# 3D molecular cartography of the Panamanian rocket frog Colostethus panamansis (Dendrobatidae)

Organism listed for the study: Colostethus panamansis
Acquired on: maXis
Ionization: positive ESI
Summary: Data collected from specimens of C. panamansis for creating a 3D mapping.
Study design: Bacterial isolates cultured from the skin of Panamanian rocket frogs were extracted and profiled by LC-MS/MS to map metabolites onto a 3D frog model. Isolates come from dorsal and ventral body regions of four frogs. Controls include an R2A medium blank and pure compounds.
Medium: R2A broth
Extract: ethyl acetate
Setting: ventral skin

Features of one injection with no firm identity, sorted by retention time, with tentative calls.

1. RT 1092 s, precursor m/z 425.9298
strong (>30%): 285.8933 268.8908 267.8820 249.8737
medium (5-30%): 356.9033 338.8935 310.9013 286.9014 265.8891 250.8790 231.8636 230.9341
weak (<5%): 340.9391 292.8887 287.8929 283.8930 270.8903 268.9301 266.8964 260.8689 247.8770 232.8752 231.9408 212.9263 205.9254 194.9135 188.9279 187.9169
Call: Reads as inorganic or metal-containing ion.

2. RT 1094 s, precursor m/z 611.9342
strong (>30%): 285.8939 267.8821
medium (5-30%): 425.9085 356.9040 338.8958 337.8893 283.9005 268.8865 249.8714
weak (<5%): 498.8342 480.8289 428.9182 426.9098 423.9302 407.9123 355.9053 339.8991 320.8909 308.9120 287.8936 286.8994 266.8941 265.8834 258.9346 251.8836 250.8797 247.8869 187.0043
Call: Reads as inorganic or metal-containing ion.

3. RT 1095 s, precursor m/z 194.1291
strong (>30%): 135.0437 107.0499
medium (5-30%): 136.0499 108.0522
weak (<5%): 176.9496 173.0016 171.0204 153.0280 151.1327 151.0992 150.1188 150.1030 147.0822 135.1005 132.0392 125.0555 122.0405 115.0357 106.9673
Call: Tentative composition C10H16N3O+.

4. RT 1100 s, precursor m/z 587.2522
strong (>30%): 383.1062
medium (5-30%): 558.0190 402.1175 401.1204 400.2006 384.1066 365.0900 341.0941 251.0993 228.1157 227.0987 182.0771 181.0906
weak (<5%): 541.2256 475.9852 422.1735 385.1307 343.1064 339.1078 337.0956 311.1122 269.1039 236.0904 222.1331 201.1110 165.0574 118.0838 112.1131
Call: Candidate ion formulas, none certain: C29H39N4O7S+ (score 0.15, explains 90%).

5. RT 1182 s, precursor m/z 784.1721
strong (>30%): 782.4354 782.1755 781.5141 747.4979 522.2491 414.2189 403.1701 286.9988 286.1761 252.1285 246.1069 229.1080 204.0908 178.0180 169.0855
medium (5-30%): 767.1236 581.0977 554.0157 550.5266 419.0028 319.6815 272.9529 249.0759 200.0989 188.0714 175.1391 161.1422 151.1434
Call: Losses from the precursor: C8H13NO5 to 581.0977.
